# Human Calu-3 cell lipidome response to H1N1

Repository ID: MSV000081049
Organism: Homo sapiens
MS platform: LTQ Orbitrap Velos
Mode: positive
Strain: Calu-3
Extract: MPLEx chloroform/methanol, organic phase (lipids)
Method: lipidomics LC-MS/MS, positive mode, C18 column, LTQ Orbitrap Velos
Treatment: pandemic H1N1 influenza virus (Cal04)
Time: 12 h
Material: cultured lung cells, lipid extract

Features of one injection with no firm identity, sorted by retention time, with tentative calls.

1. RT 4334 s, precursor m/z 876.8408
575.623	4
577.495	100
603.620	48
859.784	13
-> Best ion formula, uncertain: C56H110NO5+. A better scan would help confirm this. Some main peaks are unassigned, so the spectrum may be mixed.

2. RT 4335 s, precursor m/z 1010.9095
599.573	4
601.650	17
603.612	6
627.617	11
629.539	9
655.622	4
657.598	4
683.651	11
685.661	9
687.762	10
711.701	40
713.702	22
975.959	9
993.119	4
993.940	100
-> Fragment formulas: 713.702 C45H93O5+, 711.701 C49H91O2+, 683.651 C43H87O5+, 655.622 C41H83O5+. Best ion formula, uncertain: C65H120NO6+.

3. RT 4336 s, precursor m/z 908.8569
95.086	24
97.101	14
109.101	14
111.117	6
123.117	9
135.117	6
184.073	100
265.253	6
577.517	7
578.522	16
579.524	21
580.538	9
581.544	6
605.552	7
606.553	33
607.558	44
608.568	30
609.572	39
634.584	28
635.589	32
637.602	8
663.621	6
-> By mass alone: 109.101 C8H13+, 97.101 C7H13+, 95.086 C7H11+. Formula: undetermined. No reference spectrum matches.

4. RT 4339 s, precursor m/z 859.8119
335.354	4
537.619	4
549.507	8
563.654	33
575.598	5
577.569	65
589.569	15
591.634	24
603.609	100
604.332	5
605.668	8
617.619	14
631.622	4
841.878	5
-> Best ion formula, uncertain: C56H107O5+.

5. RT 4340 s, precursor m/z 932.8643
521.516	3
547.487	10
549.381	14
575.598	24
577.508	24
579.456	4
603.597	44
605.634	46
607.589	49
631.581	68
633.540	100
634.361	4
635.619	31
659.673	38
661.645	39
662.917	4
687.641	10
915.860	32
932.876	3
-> Best ion formula, uncertain: C59H114NO6+.

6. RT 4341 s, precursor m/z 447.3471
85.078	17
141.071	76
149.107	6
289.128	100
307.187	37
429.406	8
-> By mass alone: 149.107 C9H13N2+, 141.071 C11H9+. Formula: undetermined. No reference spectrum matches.

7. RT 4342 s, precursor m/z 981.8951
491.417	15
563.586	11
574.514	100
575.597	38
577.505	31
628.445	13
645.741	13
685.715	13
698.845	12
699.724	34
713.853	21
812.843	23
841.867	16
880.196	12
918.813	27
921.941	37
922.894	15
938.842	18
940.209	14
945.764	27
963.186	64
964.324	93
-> Best ion formula, uncertain: C63H117N2O5+. This ion alone may not settle the call.

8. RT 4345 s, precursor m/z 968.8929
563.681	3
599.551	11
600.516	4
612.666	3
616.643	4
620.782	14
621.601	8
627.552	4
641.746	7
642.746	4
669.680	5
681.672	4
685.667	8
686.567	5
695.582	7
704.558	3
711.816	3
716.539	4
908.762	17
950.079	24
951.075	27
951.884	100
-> Best ion formula, uncertain: C63H116NO5+. The selected precursor is its M+2 isotope peak.

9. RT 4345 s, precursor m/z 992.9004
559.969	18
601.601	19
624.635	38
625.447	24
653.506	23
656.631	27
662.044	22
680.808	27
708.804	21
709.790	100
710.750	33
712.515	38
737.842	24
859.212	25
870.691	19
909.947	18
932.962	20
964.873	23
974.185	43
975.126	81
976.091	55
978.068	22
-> Neutral losses: C2H4 to 964.873. Best ion formula, uncertain: C65H118NO5+. A better scan would help confirm this.

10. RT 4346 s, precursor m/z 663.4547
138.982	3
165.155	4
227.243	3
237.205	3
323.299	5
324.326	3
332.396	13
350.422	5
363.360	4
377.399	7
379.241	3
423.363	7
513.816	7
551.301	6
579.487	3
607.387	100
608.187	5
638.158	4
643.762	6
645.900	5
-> Composition C42H64O4P+; not identified further. A better scan would help confirm this.

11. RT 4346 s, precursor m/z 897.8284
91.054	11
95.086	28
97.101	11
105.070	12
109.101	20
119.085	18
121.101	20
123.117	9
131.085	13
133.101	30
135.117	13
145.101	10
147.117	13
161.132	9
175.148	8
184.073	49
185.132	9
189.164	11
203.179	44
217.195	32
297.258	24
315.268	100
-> By mass alone: 133.101 C10H13+, 109.101 C8H13+, 95.086 C7H11+. Formula: undetermined. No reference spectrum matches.

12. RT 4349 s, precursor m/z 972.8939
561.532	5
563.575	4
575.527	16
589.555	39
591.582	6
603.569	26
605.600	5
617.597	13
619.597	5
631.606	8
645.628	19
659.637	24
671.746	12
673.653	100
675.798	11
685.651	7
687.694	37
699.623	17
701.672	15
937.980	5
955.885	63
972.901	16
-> Fragment formulas: 673.653 C45H85O3+, 589.555 C39H73O3+. Best ion formula, uncertain: C62H118NO6+.

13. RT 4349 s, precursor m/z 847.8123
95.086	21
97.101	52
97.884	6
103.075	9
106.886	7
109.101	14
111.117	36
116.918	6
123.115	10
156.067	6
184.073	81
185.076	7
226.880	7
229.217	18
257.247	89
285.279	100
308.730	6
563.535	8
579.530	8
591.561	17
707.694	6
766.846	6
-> By mass alone: 111.117 C8H15+, 97.101 C7H13+, 95.086 C7H11+. Formula: undetermined. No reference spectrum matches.

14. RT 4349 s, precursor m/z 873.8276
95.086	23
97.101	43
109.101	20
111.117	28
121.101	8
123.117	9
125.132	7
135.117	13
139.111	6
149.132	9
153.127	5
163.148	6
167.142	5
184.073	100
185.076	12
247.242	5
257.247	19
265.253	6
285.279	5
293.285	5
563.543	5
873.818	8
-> By mass alone: 111.117 C8H15+, 97.101 C7H13+, 95.086 C7H11+. Formula: undetermined. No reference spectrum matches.

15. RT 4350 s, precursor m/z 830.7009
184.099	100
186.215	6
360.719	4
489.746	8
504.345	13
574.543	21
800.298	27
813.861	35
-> Best ion formula, uncertain: C48H97NO7P+. A better scan would help confirm this.

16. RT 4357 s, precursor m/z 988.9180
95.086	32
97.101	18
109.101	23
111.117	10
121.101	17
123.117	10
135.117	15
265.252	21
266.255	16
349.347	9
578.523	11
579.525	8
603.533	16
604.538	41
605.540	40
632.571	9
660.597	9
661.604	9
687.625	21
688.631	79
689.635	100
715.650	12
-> Composition C63H120NO6+; not identified further. The selected precursor is its M+2 isotope peak.

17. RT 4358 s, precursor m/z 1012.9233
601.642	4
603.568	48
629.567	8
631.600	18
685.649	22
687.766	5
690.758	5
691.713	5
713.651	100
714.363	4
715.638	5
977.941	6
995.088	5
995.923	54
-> Peaks explained: 685.649 C46H85O3+, 631.600 C42H79O3+, 603.568 C40H75O3+. Best ion formula, uncertain: C65H122NO6+.

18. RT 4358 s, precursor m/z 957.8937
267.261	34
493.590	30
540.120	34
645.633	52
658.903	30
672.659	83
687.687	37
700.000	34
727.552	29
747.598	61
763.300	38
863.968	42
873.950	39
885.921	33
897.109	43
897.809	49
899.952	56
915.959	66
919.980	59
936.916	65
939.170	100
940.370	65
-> Best ion formula, uncertain: C61H117N2O5+. This ion alone may not settle the call.

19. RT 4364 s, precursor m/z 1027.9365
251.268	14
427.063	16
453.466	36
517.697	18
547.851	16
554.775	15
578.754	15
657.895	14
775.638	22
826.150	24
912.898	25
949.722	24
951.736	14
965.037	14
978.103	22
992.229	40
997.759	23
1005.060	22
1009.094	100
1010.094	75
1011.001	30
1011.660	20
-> Best ion formula, uncertain: C65H123N2O6+. This ion alone may not settle the call.

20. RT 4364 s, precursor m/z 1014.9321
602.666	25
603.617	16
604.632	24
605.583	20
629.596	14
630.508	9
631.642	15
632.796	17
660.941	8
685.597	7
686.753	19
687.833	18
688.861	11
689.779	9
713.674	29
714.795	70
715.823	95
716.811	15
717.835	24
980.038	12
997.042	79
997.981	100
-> Best ion formula, uncertain: C65H122NO6+. The selected precursor is its M+2 isotope peak.

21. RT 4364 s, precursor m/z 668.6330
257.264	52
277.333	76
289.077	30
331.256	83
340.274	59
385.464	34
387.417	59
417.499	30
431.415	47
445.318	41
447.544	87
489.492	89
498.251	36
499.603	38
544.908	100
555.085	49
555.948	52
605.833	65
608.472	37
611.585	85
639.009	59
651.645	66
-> Best ion formula, uncertain: C45H82NO2+. A better scan would help confirm this.

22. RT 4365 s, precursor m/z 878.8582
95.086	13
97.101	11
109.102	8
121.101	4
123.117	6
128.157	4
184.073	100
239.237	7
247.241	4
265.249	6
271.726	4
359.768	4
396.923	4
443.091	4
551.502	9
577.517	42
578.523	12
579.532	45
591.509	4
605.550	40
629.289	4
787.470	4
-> By mass alone: 109.102 C8H13+, 97.101 C7H13+, 95.086 C7H11+. Formula: undetermined. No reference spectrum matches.
